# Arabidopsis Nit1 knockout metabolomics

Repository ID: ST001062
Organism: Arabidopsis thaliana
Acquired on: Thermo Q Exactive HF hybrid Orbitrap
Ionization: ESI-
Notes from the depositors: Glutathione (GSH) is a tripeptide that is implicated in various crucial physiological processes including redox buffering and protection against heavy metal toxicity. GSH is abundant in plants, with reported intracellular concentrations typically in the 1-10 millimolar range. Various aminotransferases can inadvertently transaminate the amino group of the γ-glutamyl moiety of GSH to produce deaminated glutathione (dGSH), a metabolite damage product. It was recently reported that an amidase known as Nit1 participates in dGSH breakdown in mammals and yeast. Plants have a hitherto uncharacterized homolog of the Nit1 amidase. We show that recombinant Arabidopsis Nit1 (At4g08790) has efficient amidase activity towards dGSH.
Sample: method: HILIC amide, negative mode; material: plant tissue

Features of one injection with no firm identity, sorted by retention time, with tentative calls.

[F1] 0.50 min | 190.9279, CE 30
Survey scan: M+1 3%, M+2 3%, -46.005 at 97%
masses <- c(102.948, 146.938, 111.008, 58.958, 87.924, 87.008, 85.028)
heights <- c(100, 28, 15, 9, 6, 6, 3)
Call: Reads as inorganic or metal-containing ion.

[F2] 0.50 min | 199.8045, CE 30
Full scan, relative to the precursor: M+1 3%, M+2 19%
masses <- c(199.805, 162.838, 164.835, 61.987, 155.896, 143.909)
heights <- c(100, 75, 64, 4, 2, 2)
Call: Reads as inorganic or metal-containing ion. This scan alone may not settle the call.

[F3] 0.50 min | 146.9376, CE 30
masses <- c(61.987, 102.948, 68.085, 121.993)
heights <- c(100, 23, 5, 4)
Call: Reads as inorganic or metal-containing ion. This scan alone may not settle the call. The spectrum may be mixed.
